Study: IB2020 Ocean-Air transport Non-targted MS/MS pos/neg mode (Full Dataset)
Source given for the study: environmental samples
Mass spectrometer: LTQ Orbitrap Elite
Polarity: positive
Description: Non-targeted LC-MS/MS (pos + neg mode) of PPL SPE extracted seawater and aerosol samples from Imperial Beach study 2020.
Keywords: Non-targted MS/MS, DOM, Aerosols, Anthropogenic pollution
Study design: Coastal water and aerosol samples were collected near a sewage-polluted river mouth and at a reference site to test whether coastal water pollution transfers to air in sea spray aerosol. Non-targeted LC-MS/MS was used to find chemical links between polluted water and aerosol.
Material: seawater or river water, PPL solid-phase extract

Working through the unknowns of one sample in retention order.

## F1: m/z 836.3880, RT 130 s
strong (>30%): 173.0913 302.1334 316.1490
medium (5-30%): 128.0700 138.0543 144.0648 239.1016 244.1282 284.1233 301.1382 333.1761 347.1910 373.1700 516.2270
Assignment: Ion C34H58N7O17+, likely [M+H]+ of C34H57N7O17; structure open. Class: Carboxylic acids and derivatives. Estimated probability 0.77.
Assigned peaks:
373.1700: C15H25N4O7+
347.1910: C14H27N4O6+
244.1282: C10H18N3O4+
239.1016: C11H15N2O4+
173.0913: C7H13N2O3+
144.0648: C6H10NO3+
138.0543: C7H8NO2+
128.0700: C6H10NO2+

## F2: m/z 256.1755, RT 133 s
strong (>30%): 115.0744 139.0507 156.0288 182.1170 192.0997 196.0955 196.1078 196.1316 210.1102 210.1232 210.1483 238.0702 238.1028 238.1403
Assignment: Ion formula probably C10H26NO6+. Another ion of the same compound would help confirm this.

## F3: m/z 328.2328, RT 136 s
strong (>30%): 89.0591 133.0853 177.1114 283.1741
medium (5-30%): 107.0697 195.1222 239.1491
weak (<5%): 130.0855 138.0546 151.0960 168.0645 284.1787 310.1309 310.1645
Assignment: [M+NH4]+ of C14H30O7; best candidate, uncertain: CCOCCOCCOCCOCCOCCOCCO. Class: Organooxygen compounds. Estimated probability 0.61.
Assigned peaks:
283.1741: C12H27O7+
195.1222: C8H19O5+
177.1114: C8H17O4+
133.0853: C6H13O3+
107.0697: C4H11O3+
89.0591: C4H9O2+
Candidates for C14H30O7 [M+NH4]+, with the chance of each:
CCOCCOCCOCCOCCOCCOCCO, p=0.61
none of these, p=0.39

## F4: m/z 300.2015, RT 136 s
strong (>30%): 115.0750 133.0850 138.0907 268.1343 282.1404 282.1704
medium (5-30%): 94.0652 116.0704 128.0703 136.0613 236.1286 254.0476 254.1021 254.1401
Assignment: Ion formula probably C12H30NO7+. This scan alone may not settle the call.

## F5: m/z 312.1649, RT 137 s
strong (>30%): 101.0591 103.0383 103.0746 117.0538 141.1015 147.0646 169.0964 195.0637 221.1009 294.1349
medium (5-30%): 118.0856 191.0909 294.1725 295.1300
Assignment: Ion formula probably C12H26NO8+. This scan alone may not settle the call. Estimated probability 0.77.
Assigned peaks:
221.1009: C9H17O6+
195.0637: C10H11O4+
191.0909: C8H15O5+
147.0646: C6H11O4+
117.0538: C5H9O3+
103.0746: C5H11O2+
103.0383: C4H7O3+
101.0591: C5H9O2+

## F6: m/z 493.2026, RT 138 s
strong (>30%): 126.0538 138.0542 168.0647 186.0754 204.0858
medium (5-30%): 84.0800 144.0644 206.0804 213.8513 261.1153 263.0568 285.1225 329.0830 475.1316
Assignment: Ion C20H33N2O12+, likely [M+H]+ of C20H32N2O12; structure open. Class: Organooxygen compounds. Estimated probability 0.88.
Assigned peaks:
263.0568: C16H9NO3+•
206.0804: C11H12NO3+
204.0858: C8H14NO5+
186.0754: C8H12NO4+
168.0647: C8H10NO3+
144.0644: C6H10NO3+
138.0542: C7H8NO2+
126.0538: C6H8NO2+
84.0800: C5H10N+

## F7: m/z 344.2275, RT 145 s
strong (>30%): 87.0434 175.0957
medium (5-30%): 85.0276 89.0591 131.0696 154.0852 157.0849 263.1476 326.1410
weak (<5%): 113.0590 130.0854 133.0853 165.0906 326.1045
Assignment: [M+NH4]+ of C14H30O8, probably heptaethylene glycol, OCCOCCOCCOCCOCCOCCOCCO. Class: Organooxygen compounds. Estimated probability 0.78.
Assigned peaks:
263.1476: C12H23O6+
175.0957: C8H15O4+
165.0906: C10H13O2+
157.0849: C8H13O3+
154.0852: C8H12NO2+
131.0696: C6H11O3+
89.0591: C4H9O2+
87.0434: C4H7O2+
85.0276: C4H5O2+
Candidates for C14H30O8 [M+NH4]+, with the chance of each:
heptaethylene glycol, OCCOCCOCCOCCOCCOCCOCCO, p=0.78
none of these, p=0.22

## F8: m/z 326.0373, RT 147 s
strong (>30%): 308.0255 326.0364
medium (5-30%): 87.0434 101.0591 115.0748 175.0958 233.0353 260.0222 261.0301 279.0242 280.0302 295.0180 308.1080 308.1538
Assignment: [M+H]+ of C11H11N5O3S2, probably Urothion, CSc1c(C(O)CO)sc2nc3nc(N)[nH]c(=O)c3nc12. Estimated probability 0.70.
Assigned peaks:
326.0364: C11H12N5O3S2+ (precursor)
308.0255: C11H10N5O2S2+
295.0180: C10H9N5O2S2+•
280.0302: C10H10N5OS2+
261.0301: C10H7N5O2S+•
260.0222: C10H6N5O2S+
233.0353: C9H7N5OS+•
101.0591: C5H9O2+
87.0434: C4H7O2+
Candidates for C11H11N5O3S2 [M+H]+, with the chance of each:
Urothion, CSc1c(C(O)CO)sc2nc3nc(N)[nH]c(=O)c3nc12, p=0.70
none of these, p=0.30

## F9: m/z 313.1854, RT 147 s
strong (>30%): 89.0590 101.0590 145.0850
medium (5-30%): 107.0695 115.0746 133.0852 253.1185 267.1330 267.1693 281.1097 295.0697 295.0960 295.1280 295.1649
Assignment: Ion C13H29O8+, likely [M+H]+ of C13H28O8; structure open. Class: Glycerolipids. This scan alone may not settle the call. Estimated probability 0.93.
Assigned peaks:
145.0850: C7H13O3+
133.0852: C6H13O3+
115.0746: C6H11O2+
107.0695: C4H11O3+
101.0590: C5H9O2+
89.0590: C4H9O2+
Candidates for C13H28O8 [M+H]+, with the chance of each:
OCCOCCOCCOCC(O)COCCOCCO (in silico), p=0.12
OCCOCCOCCOCC(CO)OCCOCCO, p=0.07
OCCOCCOCC(COCCO)OCCOCCO, p=0.04
pentaerythritol ethoxylate (3/4 EO/OH), OCCOCC(COCCO)(COCCO)COCCO, p=0.03
none of these, p=0.74

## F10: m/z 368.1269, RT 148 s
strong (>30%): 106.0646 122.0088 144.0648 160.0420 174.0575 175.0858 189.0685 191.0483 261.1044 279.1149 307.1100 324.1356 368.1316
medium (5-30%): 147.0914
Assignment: [M+H]+ of C16H21N3O5S; a weak lead is CC1(C)SC(C(NC(=O)C(N)c2ccccc2)C(=O)O)NC1C(=O)O or something close to it. Estimated probability 0.51.
Assigned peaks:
324.1356: C15H22N3O3S+
307.1100: C15H19N2O3S+
279.1149: C14H19N2O2S+
261.1044: C14H17N2OS+
175.0858: C10H11N2O+
174.0575: C7H12NO2S+
160.0420: C6H10NO2S+
147.0914: C9H11N2+
144.0648: C6H10NO3+
106.0646: C7H8N+
Candidates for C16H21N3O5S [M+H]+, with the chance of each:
CC1(C)SC(C(NC(=O)C(N)c2ccccc2)C(=O)O)NC1C(=O)O, p=0.38
CC(C)(S)C(N=CC(NC(=O)C(N)c1ccccc1)C(=O)O)C(=O)O (in silico), p=0.03
none of these, p=0.59

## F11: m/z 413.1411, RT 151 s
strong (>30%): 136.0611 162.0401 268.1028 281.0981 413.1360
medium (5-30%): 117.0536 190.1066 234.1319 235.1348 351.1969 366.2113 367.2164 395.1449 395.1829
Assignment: Mass differences fit C5H8O4 to 281.0981. Low-mass fragments fit 162.0401 C6H4N5O+, 136.0611 C5H6N5+, 117.0536 C5H9O3+. Possible markers: 136.0611 (protonated adenine).

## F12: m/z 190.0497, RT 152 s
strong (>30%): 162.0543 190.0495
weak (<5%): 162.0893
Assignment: [M+H]+ of C10H7NO3; best candidate, uncertain: Kynurenic acid, O=C(O)c1cc(=O)c2ccccc2[nH]1. Estimated probability 0.60.
Assigned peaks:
190.0495: C10H8NO3+ (precursor)
162.0543: C9H8NO2+
Candidates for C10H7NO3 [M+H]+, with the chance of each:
Kynurenic acid, O=C(O)c1cc(=O)c2ccccc2[nH]1, p=0.60
8-hydroxy-2-quinolinecarboxylic acid, O=C(O)c1ccc2cccc(O)c2n1, p=0.05
none of these, p=0.35

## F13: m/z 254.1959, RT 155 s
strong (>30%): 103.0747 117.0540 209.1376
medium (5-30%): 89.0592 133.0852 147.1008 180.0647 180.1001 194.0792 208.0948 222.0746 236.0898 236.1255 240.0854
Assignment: Ion formula probably C11H28NO5+. Estimated probability 0.59.
Assigned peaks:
209.1376: C9H21O5+
133.0852: C6H13O3+
117.0540: C5H9O3+
103.0747: C5H11O2+
89.0592: C4H9O2+

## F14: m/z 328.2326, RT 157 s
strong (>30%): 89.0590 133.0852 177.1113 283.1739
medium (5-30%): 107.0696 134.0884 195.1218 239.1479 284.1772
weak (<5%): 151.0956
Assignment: [M+NH4]+ of C14H30O7; best candidate, uncertain: CCOCCOCCOCCOCCOCCOCCO. Estimated probability 0.63.
Assigned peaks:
283.1739: C12H27O7+
239.1479: C10H23O6+
195.1218: C8H19O5+
177.1113: C8H17O4+
151.0956: C6H15O4+
133.0852: C6H13O3+
107.0696: C4H11O3+
89.0590: C4H9O2+
Candidates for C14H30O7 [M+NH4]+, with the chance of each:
CCOCCOCCOCCOCCOCCOCCO, p=0.63
none of these, p=0.37

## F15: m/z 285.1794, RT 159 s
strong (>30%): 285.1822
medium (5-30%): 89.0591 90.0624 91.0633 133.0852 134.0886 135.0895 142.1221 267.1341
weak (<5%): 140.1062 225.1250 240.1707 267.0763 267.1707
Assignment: Low-mass fragments fit 142.1221 C8H16NO+, 140.1062 C8H14NO+, 133.0852 C6H13O3+, 89.0591 C4H9O2+. Possible markers: 133.0852 (polyethylene glycol unit), 89.0591 (polyethylene glycol unit).

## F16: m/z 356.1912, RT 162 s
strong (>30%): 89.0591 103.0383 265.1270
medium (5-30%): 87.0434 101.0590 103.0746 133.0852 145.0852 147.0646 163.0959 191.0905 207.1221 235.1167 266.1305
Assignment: [M+NH4]+ of C14H26O9; a weak lead is CCOC(=O)COCCOCCOCCOCCOCC(=O)O or something close to it. Estimated probability 0.51.
Assigned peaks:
265.1270: C11H21O7+
235.1167: C10H19O6+
207.1221: C9H19O5+
191.0905: C8H15O5+
163.0959: C7H15O4+
147.0646: C6H11O4+
145.0852: C7H13O3+
133.0852: C6H13O3+
103.0746: C5H11O2+
103.0383: C4H7O3+
101.0590: C5H9O2+
89.0591: C4H9O2+
87.0434: C4H7O2+
Candidates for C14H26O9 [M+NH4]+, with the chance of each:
CCOC(=O)COCCOCCOCCOCCOCC(=O)O, p=0.38
none of these, p=0.62

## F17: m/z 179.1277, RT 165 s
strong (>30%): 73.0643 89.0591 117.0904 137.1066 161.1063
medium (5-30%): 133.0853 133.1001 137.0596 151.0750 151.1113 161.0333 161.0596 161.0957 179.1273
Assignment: [M+H]+ of C8H18O4; a weak lead is 2-[2-(2-Ethoxyethoxy)ethoxy]ethanol, CCOCCOCCOCCO or something close to it. Class: Organooxygen compounds. Estimated probability 0.54.
Assigned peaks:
179.1273: C8H19O4+ (precursor)
133.0853: C6H13O3+
117.0904: C6H13O2+
89.0591: C4H9O2+
73.0643: C4H9O+
Candidates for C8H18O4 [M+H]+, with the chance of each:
2-[2-(2-Ethoxyethoxy)ethoxy]ethanol, CCOCCOCCOCCO, p=0.27
none of these, p=0.73

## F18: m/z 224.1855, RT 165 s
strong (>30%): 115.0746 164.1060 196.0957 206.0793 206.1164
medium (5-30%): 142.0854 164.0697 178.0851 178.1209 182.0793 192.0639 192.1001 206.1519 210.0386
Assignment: Ion formula probably C10H26NO4+. The call may need more than this one scan.

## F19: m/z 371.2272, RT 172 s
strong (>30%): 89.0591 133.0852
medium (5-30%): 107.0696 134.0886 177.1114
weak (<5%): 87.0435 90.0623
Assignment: [M+H]+ of C16H34O9; best candidate, uncertain: Octaethylene glycol, OCCOCCOCCOCCOCCOCCOCCOCCO. Class: Organooxygen compounds. Estimated probability 0.57.
Assigned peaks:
177.1114: C8H17O4+
133.0852: C6H13O3+
107.0696: C4H11O3+
89.0591: C4H9O2+
Candidates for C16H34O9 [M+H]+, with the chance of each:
Octaethylene glycol, OCCOCCOCCOCCOCCOCCOCCOCCO, p=0.57
none of these, p=0.43

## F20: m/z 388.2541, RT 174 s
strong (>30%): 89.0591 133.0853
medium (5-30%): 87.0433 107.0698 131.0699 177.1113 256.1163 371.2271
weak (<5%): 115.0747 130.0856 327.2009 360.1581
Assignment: [M+NH4]+ of C16H34O9, probably Octaethylene glycol, OCCOCCOCCOCCOCCOCCOCCOCCO. Class: Organooxygen compounds. Estimated probability 0.88.
Assigned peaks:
177.1113: C8H17O4+
133.0853: C6H13O3+
131.0699: C6H11O3+
115.0747: C6H11O2+
107.0698: C4H11O3+
89.0591: C4H9O2+
87.0433: C4H7O2+
Candidates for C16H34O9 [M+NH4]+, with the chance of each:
Octaethylene glycol, OCCOCCOCCOCCOCCOCCOCCOCCO, p=0.88
none of these, p=0.12

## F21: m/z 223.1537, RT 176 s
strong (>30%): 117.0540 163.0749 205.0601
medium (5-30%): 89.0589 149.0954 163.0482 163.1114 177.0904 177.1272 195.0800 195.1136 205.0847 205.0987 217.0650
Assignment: Low-mass fragments fit 89.0589 C4H9O2+. Possible markers: 89.0589 (polyethylene glycol unit).

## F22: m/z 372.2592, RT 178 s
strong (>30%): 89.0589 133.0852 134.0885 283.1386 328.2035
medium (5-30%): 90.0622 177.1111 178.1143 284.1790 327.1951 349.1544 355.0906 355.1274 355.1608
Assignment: Ion formula probably C16H38NO8+. Some main peaks are unassigned, so the spectrum may be mixed.

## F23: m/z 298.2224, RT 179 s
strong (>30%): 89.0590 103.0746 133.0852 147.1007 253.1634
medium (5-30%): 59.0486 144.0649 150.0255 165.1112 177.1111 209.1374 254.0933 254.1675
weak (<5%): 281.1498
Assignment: Ion formula probably C13H32NO6+. Estimated probability 0.57.
Assigned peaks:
253.1634: C11H25O6+
209.1374: C9H21O5+
165.1112: C7H17O4+
147.1007: C7H15O3+
133.0852: C6H13O3+
103.0746: C5H11O2+
89.0590: C4H9O2+
59.0486: C3H7O+

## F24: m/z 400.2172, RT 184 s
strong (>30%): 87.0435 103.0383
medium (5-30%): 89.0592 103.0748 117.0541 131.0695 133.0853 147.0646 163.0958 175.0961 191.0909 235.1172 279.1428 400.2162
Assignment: Ion formula probably C16H34NO10+. Estimated probability 0.68.
Assigned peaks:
400.2162: C16H34NO10+ (precursor)
279.1428: C12H23O7+
235.1172: C10H19O6+
191.0909: C8H15O5+
175.0961: C8H15O4+
163.0958: C7H15O4+
147.0646: C6H11O4+
133.0853: C6H13O3+
131.0695: C6H11O3+
117.0541: C5H9O3+
103.0748: C5H11O2+
103.0383: C4H7O3+
89.0592: C4H9O2+
87.0435: C4H7O2+

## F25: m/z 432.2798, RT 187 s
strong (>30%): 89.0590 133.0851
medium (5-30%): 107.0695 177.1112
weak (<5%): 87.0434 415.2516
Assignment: [M+NH4]+ of C18H38O10, probably Nonaethylene glycol, OCCOCCOCCOCCOCCOCCOCCOCCOCCO. Class: Organooxygen compounds. Estimated probability 0.88.
Assigned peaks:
177.1112: C8H17O4+
133.0851: C6H13O3+
107.0695: C4H11O3+
89.0590: C4H9O2+
87.0434: C4H7O2+
Candidates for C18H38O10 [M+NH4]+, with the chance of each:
Nonaethylene glycol, OCCOCCOCCOCCOCCOCCOCCOCCOCCO, p=0.88
none of these, p=0.12

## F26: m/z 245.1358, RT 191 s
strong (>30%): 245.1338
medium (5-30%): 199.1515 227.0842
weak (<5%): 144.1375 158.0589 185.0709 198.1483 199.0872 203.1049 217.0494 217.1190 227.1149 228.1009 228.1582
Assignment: Composition C10H22NaO5+; not identified further. Another ion of the same compound would help confirm this.

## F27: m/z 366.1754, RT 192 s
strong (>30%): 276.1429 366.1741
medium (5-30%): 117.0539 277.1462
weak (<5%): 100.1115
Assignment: Ion C15H28NO9+, likely [M+H]+ of C15H27NO9; structure open. Estimated probability 0.78.
Assigned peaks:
366.1741: C15H28NO9+ (precursor)
276.1429: C12H22NO6+
117.0539: C5H9O3+
Candidates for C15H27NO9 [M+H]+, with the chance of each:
COC(=O)COCCN(CCOCC(=O)OC)CCOCC(=O)OC, p=0.30
O=C(O)CCOCCN(CCOCCC(=O)O)CCOCCC(=O)O, p=0.14
2-[bis(2-ethoxycarbonyloxyethyl)amino]ethyl ethyl carbonate, CCOC(=O)OCCN(CCOC(=O)OCC)CCOC(=O)OCC, p=0.04
none of these, p=0.52

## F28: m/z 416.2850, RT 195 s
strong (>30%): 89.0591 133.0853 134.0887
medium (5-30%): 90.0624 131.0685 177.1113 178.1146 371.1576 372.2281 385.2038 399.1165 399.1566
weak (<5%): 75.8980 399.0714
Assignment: Ion C18H42NO9+, likely [M+NH4]+ of C18H38O9; structure open. Class: Organooxygen compounds. Estimated probability 0.77.
Assigned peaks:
177.1113: C8H17O4+
133.0853: C6H13O3+
89.0591: C4H9O2+
Candidates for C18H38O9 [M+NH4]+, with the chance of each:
3,6,9,12,15,18,21,24-octaoxahexacosan-1-ol, CCOCCOCCOCCOCCOCCOCCOCCOCCO, p=0.48
OCCOCCOCCOCCCCOCCOCCOCCOCCO, p=0.06
none of these, p=0.46

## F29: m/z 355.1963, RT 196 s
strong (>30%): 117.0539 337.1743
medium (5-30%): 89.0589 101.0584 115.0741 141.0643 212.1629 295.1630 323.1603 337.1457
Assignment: Ion formula probably C15H31O9+. Another ion of the same compound would help confirm this. Estimated probability 0.63.
Assigned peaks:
117.0539: C5H9O3+
115.0741: C6H11O2+
101.0584: C5H9O2+
89.0589: C4H9O2+
